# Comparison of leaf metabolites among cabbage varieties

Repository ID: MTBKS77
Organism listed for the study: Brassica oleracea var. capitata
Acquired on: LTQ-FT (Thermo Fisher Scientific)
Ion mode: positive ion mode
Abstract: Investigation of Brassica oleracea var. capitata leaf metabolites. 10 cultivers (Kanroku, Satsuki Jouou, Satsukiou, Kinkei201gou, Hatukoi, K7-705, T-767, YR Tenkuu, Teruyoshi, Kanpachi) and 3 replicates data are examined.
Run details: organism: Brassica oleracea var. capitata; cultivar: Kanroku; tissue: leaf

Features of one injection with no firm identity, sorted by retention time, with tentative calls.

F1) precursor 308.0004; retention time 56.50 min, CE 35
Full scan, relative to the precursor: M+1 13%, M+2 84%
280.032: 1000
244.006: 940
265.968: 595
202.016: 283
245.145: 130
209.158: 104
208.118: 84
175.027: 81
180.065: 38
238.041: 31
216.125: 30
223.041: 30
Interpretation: Reads as inorganic or metal-containing ion. This scan alone may not settle the call. Confidence 0.78.

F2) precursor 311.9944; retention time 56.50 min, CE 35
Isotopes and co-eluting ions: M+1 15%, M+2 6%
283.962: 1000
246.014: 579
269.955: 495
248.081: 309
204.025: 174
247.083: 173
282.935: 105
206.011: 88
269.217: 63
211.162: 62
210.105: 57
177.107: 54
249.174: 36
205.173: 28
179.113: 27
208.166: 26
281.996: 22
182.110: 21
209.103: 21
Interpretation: Reads as inorganic or metal-containing ion. This scan alone may not settle the call. Confidence 0.78.

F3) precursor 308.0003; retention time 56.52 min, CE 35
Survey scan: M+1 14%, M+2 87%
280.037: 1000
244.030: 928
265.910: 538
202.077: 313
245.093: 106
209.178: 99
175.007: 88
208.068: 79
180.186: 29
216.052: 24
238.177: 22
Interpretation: Reads as inorganic or metal-containing ion. This scan alone may not settle the call. Confidence 0.78.

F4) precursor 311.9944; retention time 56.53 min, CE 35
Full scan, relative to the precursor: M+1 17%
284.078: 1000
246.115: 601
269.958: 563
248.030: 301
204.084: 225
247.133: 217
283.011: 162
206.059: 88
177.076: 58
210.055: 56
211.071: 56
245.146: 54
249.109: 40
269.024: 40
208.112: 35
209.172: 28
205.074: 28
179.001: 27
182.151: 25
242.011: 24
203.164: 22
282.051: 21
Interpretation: Reads as inorganic or metal-containing ion. This scan alone may not settle the call. Confidence 0.78.

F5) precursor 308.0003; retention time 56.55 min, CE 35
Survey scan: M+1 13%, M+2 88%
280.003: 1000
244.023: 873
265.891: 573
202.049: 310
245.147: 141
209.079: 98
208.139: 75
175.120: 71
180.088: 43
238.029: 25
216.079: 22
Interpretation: Reads as inorganic or metal-containing ion. This scan alone may not settle the call. Confidence 0.78.

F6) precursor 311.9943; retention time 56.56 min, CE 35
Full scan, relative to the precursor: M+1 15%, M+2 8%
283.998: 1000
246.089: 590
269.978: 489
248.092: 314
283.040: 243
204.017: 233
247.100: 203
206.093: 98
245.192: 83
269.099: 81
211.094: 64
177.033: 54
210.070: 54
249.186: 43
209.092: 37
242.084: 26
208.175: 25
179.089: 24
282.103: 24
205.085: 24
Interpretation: Reads as inorganic or metal-containing ion. This scan alone may not settle the call. Confidence 0.78.

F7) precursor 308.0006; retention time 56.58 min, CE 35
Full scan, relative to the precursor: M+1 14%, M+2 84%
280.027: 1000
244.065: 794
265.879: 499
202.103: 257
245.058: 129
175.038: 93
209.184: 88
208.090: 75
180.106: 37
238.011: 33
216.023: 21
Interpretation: Reads as inorganic or metal-containing ion. This scan alone may not settle the call. Confidence 0.78.

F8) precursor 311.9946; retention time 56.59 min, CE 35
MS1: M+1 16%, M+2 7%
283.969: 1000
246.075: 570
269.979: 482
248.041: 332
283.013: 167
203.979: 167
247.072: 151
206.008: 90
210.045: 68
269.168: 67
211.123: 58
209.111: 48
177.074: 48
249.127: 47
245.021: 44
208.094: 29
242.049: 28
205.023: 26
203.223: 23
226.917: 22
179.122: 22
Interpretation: Reads as inorganic or metal-containing ion. This scan alone may not settle the call. Confidence 0.78.

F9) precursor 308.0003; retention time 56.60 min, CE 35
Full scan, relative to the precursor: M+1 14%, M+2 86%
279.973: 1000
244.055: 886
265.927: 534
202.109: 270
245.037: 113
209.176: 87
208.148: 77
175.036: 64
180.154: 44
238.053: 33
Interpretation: Reads as inorganic or metal-containing ion. Confidence 0.80.

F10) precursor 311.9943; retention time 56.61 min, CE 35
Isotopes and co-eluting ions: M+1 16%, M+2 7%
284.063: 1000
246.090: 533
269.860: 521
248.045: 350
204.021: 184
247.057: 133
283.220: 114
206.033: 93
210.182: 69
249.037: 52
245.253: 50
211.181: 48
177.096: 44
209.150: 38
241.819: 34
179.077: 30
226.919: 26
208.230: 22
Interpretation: Reads as inorganic or metal-containing ion. This scan alone may not settle the call. Confidence 0.78.

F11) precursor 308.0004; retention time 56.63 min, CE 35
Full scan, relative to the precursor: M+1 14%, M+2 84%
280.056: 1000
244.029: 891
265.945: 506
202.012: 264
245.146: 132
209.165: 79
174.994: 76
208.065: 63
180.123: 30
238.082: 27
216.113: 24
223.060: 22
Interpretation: Reads as inorganic or metal-containing ion. This scan alone may not settle the call. Confidence 0.78.

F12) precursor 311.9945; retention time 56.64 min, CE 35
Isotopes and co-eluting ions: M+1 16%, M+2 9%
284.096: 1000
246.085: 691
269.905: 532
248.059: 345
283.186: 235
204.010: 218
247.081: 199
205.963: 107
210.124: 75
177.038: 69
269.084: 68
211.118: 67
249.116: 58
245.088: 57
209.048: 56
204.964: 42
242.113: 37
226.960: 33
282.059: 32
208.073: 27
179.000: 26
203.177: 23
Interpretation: Reads as inorganic or metal-containing ion. This scan alone may not settle the call. Confidence 0.78.

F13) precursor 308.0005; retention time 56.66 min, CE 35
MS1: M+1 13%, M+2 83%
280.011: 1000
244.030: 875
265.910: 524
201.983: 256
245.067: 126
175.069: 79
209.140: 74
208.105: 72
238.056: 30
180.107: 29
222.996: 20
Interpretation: Reads as inorganic or metal-containing ion. This scan alone may not settle the call. Confidence 0.78.

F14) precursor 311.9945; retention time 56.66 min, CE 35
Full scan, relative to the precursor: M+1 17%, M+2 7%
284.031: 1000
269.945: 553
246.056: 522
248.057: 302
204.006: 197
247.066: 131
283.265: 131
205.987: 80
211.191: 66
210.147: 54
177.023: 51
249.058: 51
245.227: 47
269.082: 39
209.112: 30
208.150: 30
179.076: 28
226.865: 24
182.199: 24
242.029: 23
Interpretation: Reads as inorganic or metal-containing ion. This scan alone may not settle the call. Confidence 0.78.

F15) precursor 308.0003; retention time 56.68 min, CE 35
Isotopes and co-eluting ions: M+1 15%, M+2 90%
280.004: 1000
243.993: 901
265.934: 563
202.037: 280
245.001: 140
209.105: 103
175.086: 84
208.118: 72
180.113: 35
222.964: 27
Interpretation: Reads as inorganic or metal-containing ion. This scan alone may not settle the call. Confidence 0.78.
